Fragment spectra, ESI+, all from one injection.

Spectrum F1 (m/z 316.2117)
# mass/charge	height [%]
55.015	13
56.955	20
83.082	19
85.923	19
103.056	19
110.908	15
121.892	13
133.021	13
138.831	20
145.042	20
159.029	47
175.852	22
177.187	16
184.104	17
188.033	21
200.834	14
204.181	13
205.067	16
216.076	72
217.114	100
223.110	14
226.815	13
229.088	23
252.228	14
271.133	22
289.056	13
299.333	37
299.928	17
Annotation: Composition C16H30NO5+; not identified further. A better scan would help confirm this. Some main peaks are unassigned, so the spectrum may be mixed. Elutes at 4.4 min.

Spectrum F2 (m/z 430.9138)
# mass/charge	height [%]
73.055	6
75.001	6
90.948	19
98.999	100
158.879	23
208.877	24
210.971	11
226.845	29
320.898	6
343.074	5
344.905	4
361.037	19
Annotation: Reads as inorganic or metal-containing ion. A better scan would help confirm this. Confidence 0.78. Elutes at 4.4 min.

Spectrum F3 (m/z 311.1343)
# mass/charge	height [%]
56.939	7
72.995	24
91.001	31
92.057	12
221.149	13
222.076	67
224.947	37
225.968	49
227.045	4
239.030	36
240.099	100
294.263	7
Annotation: Reads as siloxane background ion. A better scan would help confirm this. Confidence 0.93. Elutes at 4.3 min.

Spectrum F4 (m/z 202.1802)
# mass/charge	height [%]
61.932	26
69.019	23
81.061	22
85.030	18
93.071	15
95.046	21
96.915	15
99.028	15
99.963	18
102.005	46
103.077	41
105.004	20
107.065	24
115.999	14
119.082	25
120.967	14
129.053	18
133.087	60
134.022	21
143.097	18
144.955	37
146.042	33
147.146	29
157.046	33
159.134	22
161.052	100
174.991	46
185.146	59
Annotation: Ion formula probably C11H24NO2+. Some main peaks are unassigned, so the spectrum may be mixed. Elutes at 4.3 min.

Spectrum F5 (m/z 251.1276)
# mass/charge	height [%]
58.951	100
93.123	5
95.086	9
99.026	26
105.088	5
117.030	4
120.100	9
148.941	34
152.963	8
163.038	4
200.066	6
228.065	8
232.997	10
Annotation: Composition C14H19O4+; not identified further. A better scan would help confirm this. Some main peaks are unassigned, so the spectrum may be mixed. Elutes at 4.3 min.

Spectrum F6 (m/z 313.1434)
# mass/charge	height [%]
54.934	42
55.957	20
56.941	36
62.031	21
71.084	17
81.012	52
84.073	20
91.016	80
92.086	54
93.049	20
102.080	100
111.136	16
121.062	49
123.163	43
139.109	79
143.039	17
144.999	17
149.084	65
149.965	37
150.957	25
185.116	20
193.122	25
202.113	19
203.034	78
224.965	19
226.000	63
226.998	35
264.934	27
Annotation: Ion formula probably C19H21O4+. Some main peaks are unassigned, so the spectrum may be mixed. Elutes at 4.4 min.

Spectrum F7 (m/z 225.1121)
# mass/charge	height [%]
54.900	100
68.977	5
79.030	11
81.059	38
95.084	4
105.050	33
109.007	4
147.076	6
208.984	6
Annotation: Composition C12H17O4+; not identified further. A better scan would help confirm this. Elutes at 4.4 min.

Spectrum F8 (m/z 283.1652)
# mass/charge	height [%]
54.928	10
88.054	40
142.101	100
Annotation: Ion formula probably C14H23N2O4+. A better scan would help confirm this. Some main peaks are unassigned, so the spectrum may be mixed. Elutes at 4.4 min.

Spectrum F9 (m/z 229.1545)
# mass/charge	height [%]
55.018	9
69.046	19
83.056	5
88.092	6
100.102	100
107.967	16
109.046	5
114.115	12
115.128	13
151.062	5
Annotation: Ion formula probably C11H21N2O3+. A better scan would help confirm this. Some main peaks are unassigned, so the spectrum may be mixed. Elutes at 4.4 min.

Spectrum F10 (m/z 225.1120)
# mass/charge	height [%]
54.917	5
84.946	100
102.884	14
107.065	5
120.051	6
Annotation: Composition C12H17O4+; not identified further. A better scan would help confirm this. Some main peaks are unassigned, so the spectrum may be mixed. Elutes at 4.4 min.

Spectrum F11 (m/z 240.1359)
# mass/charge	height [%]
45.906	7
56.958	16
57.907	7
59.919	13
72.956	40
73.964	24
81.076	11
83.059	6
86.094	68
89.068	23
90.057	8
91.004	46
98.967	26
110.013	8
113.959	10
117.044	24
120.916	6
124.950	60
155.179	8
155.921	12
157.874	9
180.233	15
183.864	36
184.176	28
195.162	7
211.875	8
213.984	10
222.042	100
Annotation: No annotation. Elutes at 4.4 min.

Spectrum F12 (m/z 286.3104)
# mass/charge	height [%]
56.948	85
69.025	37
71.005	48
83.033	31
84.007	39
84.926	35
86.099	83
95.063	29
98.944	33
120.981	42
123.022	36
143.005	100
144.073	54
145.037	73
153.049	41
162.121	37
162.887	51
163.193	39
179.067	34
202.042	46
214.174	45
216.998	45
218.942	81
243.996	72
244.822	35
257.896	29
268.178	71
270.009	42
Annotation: Ion formula probably C18H40NO+. Some main peaks are unassigned, so the spectrum may be mixed. Elutes at 4.4 min.

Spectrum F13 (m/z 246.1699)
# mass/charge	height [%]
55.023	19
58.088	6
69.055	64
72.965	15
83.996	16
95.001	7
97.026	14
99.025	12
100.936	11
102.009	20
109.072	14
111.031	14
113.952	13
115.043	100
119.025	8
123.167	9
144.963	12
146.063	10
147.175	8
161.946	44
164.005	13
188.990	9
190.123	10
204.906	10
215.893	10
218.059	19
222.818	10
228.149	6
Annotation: Ion formula probably C12H24NO4+. Elutes at 4.4 min.

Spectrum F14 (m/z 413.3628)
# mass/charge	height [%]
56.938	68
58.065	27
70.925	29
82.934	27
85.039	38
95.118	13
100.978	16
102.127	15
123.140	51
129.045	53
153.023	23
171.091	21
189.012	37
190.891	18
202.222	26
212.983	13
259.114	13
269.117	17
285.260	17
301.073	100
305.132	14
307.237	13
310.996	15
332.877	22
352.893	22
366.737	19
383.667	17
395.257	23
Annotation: No annotation. Elutes at 4.4 min.

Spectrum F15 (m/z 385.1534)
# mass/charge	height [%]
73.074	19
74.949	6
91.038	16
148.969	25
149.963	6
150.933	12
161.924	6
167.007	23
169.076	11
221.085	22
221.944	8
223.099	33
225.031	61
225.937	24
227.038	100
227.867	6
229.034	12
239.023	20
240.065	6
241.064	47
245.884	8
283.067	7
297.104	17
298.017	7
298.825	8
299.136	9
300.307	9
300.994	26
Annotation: Mass differences fit C6H10O5 to 223.099. Elutes at 4.4 min.

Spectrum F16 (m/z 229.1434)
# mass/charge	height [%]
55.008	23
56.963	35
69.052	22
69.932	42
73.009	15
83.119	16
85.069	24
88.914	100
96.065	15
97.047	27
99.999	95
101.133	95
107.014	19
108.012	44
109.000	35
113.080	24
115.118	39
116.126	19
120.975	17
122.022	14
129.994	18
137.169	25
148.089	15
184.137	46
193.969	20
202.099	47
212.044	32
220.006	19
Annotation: Ion formula probably C12H21O4+. This ion alone may not settle the call. Some main peaks are unassigned, so the spectrum may be mixed. Elutes at 4.3 min.

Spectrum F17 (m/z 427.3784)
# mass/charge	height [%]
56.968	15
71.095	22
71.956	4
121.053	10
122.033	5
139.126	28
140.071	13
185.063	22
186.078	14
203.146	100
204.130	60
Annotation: Composition C26H51O4+; not identified further. A better scan would help confirm this. Some main peaks are unassigned, so the spectrum may be mixed. Elutes at 4.4 min.

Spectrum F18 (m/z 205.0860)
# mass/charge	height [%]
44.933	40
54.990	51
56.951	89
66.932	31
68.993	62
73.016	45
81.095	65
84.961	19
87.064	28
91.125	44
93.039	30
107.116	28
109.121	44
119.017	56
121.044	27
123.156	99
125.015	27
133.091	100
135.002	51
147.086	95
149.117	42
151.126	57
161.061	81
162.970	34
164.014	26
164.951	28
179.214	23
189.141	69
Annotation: Ion formula probably C12H13O3+. Some main peaks are unassigned, so the spectrum may be mixed. Elutes at 4.4 min.

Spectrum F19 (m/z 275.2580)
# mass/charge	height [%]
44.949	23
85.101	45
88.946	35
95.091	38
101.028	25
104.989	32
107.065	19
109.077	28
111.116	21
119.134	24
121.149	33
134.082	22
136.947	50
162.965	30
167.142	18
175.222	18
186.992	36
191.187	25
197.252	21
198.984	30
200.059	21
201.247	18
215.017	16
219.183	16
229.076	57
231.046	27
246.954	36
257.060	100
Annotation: Unassigned. Elutes at 4.3 min.

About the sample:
Source: Homo sapiens
Mass spectrometer: Orbitrap Eclipse
Preparation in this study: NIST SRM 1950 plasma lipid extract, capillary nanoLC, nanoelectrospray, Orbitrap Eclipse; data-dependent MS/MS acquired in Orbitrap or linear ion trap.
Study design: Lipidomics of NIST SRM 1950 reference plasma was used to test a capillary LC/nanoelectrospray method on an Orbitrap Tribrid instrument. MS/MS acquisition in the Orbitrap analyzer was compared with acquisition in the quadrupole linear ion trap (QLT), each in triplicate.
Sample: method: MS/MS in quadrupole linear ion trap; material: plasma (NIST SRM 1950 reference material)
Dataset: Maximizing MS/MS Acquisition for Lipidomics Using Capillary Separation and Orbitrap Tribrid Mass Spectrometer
Keywords: lipidomics, nanoLC, tribrid instrument
Repository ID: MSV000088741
